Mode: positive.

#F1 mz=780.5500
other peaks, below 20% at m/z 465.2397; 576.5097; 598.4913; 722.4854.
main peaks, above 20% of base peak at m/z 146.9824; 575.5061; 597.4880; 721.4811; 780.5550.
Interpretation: A weak lead: PC 34:2, C42H80NO8P, [M+Na]+. Confidence 0.60. Elutes at 1125 s.
Peak assignments: 780.5550 = C42H80NNaO8P+ (precursor); 721.4811 = C39H71NaO8P+ (C3H9N lost); 575.5061 = C37H67O4+; 465.2397 = C23H39NaO6P+; 146.9824 = C2H5NaO4P+

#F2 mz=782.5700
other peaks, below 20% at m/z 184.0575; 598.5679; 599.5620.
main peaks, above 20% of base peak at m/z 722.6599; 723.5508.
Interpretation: Best ion formula, uncertain: C44H81NO8P+. Elutes at 1131 s.

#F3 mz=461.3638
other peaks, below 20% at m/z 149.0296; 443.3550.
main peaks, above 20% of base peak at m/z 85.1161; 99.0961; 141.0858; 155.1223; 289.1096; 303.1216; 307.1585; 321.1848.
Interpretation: Best ion formula, uncertain: C29H49O4+. This scan alone may not settle the call. Some main peaks are unassigned, so the spectrum may be mixed. Elutes at 1149 s.

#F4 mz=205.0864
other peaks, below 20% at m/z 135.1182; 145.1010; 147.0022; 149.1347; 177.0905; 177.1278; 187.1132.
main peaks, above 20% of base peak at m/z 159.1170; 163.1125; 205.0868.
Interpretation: Best ion formula, uncertain: C12H13O3+. This scan alone may not settle the call. Elutes at 1149 s.

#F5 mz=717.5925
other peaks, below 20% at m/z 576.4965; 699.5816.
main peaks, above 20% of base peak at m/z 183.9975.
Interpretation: Best ion formula, uncertain: C40H82N2O6P+. This scan alone may not settle the call. Some main peaks are unassigned, so the spectrum may be mixed. Elutes at 1152 s.

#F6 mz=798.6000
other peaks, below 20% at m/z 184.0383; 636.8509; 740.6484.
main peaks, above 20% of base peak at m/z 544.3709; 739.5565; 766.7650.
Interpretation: Best ion formula, uncertain: C45H85NO8P+. This scan alone may not settle the call. Elutes at 1154 s.

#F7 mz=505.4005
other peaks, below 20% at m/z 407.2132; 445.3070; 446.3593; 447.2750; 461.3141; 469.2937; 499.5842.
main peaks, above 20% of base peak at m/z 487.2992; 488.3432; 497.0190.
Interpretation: Best ion formula, uncertain: C30H53N2O4+. This scan alone may not settle the call. Some main peaks are unassigned, so the spectrum may be mixed. Elutes at 1162 s.

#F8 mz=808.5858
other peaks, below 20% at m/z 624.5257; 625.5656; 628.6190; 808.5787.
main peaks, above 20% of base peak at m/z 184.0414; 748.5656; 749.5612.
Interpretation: Best ion formula, uncertain: C46H83NO8P+. This scan alone may not settle the call. Some main peaks are unassigned, so the spectrum may be mixed. Elutes at 1167 s.

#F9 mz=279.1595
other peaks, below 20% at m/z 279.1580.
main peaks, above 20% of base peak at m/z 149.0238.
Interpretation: Ion C16H23O4+, likely [M+H]+ of C16H22O4; structure open. Confidence 0.89. Elutes at 1170 s.
Ranked candidates for C16H22O4 [M+H]+: Dibutyl phthalate, CCCCOC(=O)c1ccccc1C(=O)OCCCC (30%); Diisobutyl phthalate, CC(C)COC(=O)c1ccccc1C(=O)OCC(C)C (7%); Octyl hydrogen phthalate, CCCCCCCCOC(=O)c1ccccc1C(=O)O (6%); none of these (57%)
Peak assignments: 279.1580 = C16H23O4+ (precursor); 149.0238 = C8H5O3+

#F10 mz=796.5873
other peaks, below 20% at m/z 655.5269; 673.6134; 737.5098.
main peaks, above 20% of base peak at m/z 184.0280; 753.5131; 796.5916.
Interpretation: The ion is C45H83NO8P+. This scan alone may not settle the call. Elutes at 1175 s.

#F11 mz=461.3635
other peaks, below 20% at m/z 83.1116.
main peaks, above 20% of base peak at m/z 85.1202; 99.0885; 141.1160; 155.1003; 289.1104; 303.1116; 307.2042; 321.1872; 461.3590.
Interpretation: Best ion formula, uncertain: C29H49O4+. This scan alone may not settle the call. Some main peaks are unassigned, so the spectrum may be mixed. Elutes at 1176 s.

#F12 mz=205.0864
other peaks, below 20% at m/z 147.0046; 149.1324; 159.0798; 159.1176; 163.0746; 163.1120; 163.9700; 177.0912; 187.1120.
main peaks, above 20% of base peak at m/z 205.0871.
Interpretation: Best ion formula, uncertain: C12H13O3+. Elutes at 1179 s.

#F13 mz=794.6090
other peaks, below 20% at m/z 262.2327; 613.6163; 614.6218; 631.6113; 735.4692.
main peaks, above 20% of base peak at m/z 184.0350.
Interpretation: Best ion formula, uncertain: C46H85NO7P+. This scan alone may not settle the call. Elutes at 1192 s.

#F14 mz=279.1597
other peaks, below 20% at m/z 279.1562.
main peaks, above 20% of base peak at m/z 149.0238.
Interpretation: Tentatively Dibutyl phthalate, CCCCOC(=O)c1ccccc1C(=O)OCCCC or a related isomer (C16H22O4, [M+H]+). Confidence 0.52. Elutes at 1195 s.
Ranked candidates for C16H22O4 [M+H]+: Dibutyl phthalate, CCCCOC(=O)c1ccccc1C(=O)OCCCC (52%); Diisobutyl phthalate, CC(C)COC(=O)c1ccccc1C(=O)OCC(C)C (5%); Octyl hydrogen phthalate, CCCCCCCCOC(=O)c1ccccc1C(=O)O (4%); none of these (39%)
Peak assignments: 149.0238 = C8H5O3+

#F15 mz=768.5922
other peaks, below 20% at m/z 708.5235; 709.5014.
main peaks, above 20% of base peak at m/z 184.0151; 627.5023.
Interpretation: Best ion formula, uncertain: C44H83NO7P+. This scan alone may not settle the call. Elutes at 1196 s.

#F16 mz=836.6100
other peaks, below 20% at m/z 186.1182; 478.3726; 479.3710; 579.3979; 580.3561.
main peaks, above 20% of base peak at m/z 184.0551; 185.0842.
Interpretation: Best ion formula, uncertain: C48H85NO8P+. The selected precursor is its M+2 isotope peak. Elutes at 1202 s.

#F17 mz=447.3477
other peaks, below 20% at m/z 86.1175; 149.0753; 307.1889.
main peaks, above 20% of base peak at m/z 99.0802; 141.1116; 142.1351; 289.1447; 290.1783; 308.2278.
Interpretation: Best ion formula, uncertain: C28H47O4+. Some main peaks are unassigned, so the spectrum may be mixed. Elutes at 1226 s.

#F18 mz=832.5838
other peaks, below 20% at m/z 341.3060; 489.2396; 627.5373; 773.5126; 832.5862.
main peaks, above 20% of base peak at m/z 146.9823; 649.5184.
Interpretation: A weak lead: PC 38:4, C46H84NO8P, [M+Na]+. Confidence 0.50. Elutes at 1229 s.
Peak assignments: 832.5862 = C46H84NNaO8P+ (precursor); 773.5126 = C43H75NaO8P+ (C3H9N lost); 627.5373 = C41H71O4+; 489.2396 = C25H39NaO6P+; 341.3060 = C21H41O3+; 146.9823 = C2H5NaO4P+

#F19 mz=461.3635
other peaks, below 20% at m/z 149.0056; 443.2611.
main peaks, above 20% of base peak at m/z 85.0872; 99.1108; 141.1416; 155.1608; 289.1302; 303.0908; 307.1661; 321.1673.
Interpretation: The ion is C29H49O4+. This scan alone may not settle the call. Some main peaks are unassigned, so the spectrum may be mixed. Elutes at 1240 s.

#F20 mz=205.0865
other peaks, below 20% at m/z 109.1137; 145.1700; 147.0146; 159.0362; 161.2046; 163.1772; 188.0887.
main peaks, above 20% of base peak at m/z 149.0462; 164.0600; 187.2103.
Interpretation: Best ion formula, uncertain: C12H13O3+. This scan alone may not settle the call. Some main peaks are unassigned, so the spectrum may be mixed. Elutes at 1241 s.

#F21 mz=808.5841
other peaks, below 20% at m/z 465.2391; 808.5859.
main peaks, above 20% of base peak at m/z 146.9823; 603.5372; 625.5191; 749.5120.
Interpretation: The ion is C44H84NNaO8P+. Confidence 0.95. Elutes at 1243 s.
Peak assignments: 808.5859 = C44H84NNaO8P+ (precursor); 749.5120 = C41H75NaO8P+ (C3H9N lost); 603.5372 = C39H71O4+; 465.2391 = C23H39NaO6P+; 146.9823 = C2H5NaO4P+

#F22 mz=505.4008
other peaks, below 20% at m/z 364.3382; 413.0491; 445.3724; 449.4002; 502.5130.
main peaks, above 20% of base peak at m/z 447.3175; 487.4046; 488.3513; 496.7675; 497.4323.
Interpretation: Best ion formula, uncertain: C30H53N2O4+. This scan alone may not settle the call. Elutes at 1247 s.

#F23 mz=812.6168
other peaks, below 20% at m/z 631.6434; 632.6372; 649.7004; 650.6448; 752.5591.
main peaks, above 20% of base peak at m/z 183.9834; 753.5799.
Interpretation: Best ion formula, uncertain: C46H87NO8P+. This scan alone may not settle the call. Some main peaks are unassigned, so the spectrum may be mixed. Elutes at 1248 s.

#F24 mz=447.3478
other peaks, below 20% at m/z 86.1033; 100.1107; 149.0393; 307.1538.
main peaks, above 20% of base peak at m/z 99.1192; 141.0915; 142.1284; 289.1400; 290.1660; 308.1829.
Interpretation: Best ion formula, uncertain: C28H47O4+. This scan alone may not settle the call. Some main peaks are unassigned, so the spectrum may be mixed. Elutes at 1250 s.

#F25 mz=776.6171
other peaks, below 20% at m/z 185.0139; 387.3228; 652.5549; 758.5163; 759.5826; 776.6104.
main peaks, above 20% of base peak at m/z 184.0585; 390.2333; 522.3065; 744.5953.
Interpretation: Best ion formula, uncertain: C43H87NO8P+. This scan alone may not settle the call. Elutes at 1252 s.

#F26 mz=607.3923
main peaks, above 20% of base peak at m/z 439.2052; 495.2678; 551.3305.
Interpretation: Ion C38H56O4P+, likely [M+H]+ of C38H55O4P; structure open. Confidence 0.88. Elutes at 1258 s.
Ranked candidates for C38H55O4P [M+H]+: CC(C)(C)c1ccc(OP(=O)(Oc2ccc(C(C)(C)C)cc2C(C)(C)C)Oc2ccc(C(C)(C)C)cc2C(C)(C)C)cc1 (in silico) (16%); (2-tert-butylphenyl) bis(2,4-ditert-butylphenyl) phosphate, CC(C)(C)c1ccc(OP(=O)(Oc2ccccc2C(C)(C)C)Oc2ccc(C(C)(C)C)cc2C(C)(C)C)c(C(C)(C)C)c1 (4%); none of these (80%)
Peak assignments: 551.3305 = C34H48O4P+ (C4H8 lost); 495.2678 = C30H40O4P+; 439.2052 = C26H32O4P+

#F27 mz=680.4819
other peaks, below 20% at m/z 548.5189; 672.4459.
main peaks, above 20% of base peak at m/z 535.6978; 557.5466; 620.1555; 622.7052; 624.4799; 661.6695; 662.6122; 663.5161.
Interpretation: Best ion formula, uncertain: C42H67NO4P+. This ion alone may not settle the call. Elutes at 1261 s.

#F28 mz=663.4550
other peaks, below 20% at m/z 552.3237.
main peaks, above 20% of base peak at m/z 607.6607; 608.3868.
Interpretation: The ion is C42H64O4P+. This scan alone may not settle the call. Some main peaks are unassigned, so the spectrum may be mixed. Elutes at 1266 s.

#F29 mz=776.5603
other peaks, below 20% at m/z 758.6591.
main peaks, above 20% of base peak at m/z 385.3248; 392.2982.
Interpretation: Best ion formula, uncertain: C45H79NO7P+. This scan alone may not settle the call. Elutes at 1278 s.

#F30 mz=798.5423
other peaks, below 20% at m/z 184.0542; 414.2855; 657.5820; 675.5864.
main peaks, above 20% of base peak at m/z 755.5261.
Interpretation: Ion C45H78NNaO7P+, likely [M+Na]+ of C45H78NO7P; structure open. This scan alone may not settle the call. Confidence 0.82. Elutes at 1283 s.

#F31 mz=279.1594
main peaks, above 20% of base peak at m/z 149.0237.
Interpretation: Ion C16H23O4+, likely [M+H]+ of C16H22O4; structure open. Confidence 0.80. Elutes at 1293 s.
Ranked candidates for C16H22O4 [M+H]+: Diisobutyl phthalate, CC(C)COC(=O)c1ccccc1C(=O)OCC(C)C (30%); Dibutyl phthalate, CCCCOC(=O)c1ccccc1C(=O)OCCCC (7%); Octyl hydrogen phthalate, CCCCCCCCOC(=O)c1ccccc1C(=O)O (6%); none of these (57%)
Peak assignments: 149.0237 = C8H5O3+

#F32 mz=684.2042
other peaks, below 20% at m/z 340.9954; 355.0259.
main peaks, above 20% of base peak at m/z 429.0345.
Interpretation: Likely siloxane background ion. This scan alone may not settle the call. Confidence 0.93. Elutes at 1295 s.

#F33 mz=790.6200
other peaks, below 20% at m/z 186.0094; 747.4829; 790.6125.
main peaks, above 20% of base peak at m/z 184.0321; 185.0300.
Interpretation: Best ion formula, uncertain: C47H84NO8+. Elutes at 1308 s.
Peak assignments: 790.6125 = C47H84NO8+ (precursor); 185.0300 = C4H9O8+

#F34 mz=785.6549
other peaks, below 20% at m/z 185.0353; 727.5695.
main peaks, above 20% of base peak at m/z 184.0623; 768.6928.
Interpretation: Ion C45H90N2O6P+, likely [M+H]+ of C45H89N2O6P; structure open. Class: Sphingolipids. This scan alone may not settle the call. Confidence 0.81. Elutes at 1312 s.

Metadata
Source: Homo sapiens
Instrument: LTQ Velos ETD
Run details: method: LC-MS/MS lipidomics, positive mode; material: cerebrospinal fluid; clinical group: reference population, no known metabolic disease
Title: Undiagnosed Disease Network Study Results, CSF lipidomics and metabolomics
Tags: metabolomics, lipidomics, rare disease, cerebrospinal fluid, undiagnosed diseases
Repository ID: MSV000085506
